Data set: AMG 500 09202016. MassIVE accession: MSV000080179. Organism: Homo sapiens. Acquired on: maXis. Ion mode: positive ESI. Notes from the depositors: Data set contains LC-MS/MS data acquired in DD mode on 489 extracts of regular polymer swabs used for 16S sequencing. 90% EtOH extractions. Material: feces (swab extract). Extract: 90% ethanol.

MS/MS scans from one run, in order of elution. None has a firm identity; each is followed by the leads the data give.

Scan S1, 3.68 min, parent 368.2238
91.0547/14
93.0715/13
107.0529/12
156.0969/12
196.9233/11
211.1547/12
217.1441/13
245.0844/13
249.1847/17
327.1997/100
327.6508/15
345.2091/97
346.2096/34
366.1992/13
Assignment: Small ions: 91.0547 C7H7+.

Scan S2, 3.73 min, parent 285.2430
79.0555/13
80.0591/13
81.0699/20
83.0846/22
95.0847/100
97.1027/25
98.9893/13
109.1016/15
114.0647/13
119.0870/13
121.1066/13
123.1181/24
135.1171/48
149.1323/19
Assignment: Ion C17H33O3+, likely [M+H]+ of C17H32O3; structure open. Estimated probability 0.79.
Peak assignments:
- 81.0699: C6H9+
- 83.0846: C6H11+
- 95.0847: C7H11+
- 109.1016: C8H13+
- 135.1171: C10H15+
- 149.1323: C11H17+

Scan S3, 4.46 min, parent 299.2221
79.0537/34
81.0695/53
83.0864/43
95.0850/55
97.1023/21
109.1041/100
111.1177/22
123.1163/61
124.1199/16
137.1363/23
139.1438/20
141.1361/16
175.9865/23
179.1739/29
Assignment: Ion formula probably C17H31O4+. This scan alone may not settle the call. Much of the strong signal is not assigned to this ion.

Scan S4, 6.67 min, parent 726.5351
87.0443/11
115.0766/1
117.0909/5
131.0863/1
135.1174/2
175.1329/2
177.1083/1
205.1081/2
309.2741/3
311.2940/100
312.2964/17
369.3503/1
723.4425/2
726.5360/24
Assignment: Ion C37H76NO12+, likely [M+NH4]+ of C37H72O12; structure open. Estimated probability 0.84.
Candidates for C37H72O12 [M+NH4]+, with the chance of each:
- CCCCCCCCCCCCCCCCCC(=O)OCCOCCOCCOCCOCCOCCOCCOCCOCCC(=O)O (0.30)
- CCCCCCCCCCCCCCCCCC(=O)OCCOCCOCCOCCOCCOCCOCCOCCOCC(=O)OC (0.20)
- none of these (0.50)
Peak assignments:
- 87.0443: C4H7O2+
- 117.0909: C6H13O2+
- 311.2940: C20H39O2+
- 726.5360: precursor

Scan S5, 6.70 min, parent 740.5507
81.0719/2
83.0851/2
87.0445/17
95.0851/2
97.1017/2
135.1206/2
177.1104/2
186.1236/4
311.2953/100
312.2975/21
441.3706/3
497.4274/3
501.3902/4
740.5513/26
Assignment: [M+NH4]+ of C38H74O12; a weak lead is CCCCCCCCCCCCCCCCCC(=O)OCCOCCOCCOCCOCCOCCOCCOCCOCCOC(C)=O or something close to it. Estimated probability 0.62.
Candidates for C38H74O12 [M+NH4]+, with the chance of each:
- CCCCCCCCCCCCCCCCCC(=O)OCCOCCOCCOCCOCCOCCOCCOCCOCCOC(C)=O (0.62)
- none of these (0.38)
Peak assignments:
- 87.0445: C4H7O2+
- 311.2953: C20H39O2+
- 740.5513: precursor

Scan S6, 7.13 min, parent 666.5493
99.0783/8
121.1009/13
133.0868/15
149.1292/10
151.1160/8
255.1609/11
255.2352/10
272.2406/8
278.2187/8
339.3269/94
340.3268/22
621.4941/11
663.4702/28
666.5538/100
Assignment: Small ions: 121.1009 C9H13+.

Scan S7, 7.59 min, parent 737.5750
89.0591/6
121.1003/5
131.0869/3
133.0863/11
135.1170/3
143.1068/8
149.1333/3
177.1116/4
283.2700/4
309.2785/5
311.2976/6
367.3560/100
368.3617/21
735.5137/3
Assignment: Ion formula probably C40H81O11+. Estimated probability 0.83.
Peak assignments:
- 121.1003: C9H13+
- 143.1068: C8H15O2+
- 309.2785: C20H37O2+
- 367.3560: C24H47O2+

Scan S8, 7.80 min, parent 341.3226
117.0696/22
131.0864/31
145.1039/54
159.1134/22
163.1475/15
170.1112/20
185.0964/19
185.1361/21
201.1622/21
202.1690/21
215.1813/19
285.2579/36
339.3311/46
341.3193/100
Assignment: Small ions: 131.0864 C10H11+, 117.0696 C9H9+.

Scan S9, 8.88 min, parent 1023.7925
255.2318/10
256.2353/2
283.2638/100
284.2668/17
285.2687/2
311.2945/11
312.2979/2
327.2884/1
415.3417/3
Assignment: Ion formula probably C56H111O15+. Estimated probability 0.66.
Candidates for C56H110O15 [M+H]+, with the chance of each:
- CCCCCCCCCCCCCCCC(=O)OCCOCCOCCOCCOCCOCCOCCOCCOCCOCCOCCOCCOC(=O)CCCCCCCCCCCCCCC (0.48)
- none of these (0.52)
Peak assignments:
- 255.2318: C16H31O2+
- 283.2638: C18H35O2+
- 311.2945: C20H39O2+

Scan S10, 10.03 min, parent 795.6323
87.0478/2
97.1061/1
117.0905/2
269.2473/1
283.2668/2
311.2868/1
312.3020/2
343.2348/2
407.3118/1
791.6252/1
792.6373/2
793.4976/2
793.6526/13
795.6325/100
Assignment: Unknown.
